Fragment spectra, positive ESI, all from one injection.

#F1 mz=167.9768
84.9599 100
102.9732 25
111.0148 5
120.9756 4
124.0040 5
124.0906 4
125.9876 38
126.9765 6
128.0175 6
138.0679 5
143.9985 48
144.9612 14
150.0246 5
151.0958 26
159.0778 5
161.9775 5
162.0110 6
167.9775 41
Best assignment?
Likely inorganic or metal-containing ion. Confidence 0.80. It comes off at 69 s.

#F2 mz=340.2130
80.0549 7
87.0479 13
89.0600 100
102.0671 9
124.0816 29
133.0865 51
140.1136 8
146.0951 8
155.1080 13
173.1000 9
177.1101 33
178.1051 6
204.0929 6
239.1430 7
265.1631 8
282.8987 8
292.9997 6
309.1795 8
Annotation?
By mass alone: 133.0865 C6H13O3+, 89.0600 C4H9O2+. Commonly read as 133.0865 (polyethylene glycol unit), 89.0600 (polyethylene glycol unit), though other structures fit. It comes off at 184 s.

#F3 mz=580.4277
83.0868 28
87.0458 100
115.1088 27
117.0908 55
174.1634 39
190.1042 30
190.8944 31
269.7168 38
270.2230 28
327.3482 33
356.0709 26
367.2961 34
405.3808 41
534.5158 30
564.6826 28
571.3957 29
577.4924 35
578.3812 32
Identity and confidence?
No annotation. It comes off at 513 s.

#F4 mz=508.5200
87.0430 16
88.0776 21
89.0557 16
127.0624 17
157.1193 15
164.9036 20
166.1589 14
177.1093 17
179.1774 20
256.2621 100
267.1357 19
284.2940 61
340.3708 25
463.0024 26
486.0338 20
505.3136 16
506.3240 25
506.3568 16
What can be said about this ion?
By mass alone: 166.1589 C11H20N+, 87.0430 C4H7O2+. It comes off at 532 s.

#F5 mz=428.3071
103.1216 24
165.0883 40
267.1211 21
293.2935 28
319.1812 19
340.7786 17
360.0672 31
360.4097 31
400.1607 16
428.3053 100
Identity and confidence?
Tentative composition C22H44NaO6+. The selected precursor is its M+1 isotope peak. It comes off at 578 s.

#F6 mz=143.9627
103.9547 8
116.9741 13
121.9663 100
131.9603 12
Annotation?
Reads as iron adduct ion (FeC2H4N2O2+). Confidence 0.95. It comes off at 625 s.

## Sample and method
Organism: Homo sapiens
Mass spectrometer: maXis
Study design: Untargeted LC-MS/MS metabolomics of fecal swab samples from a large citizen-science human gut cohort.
Material: feces
Extract: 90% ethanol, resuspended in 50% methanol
Clinical group: healthy
Dataset: AmericanGut3K dataset
Accession: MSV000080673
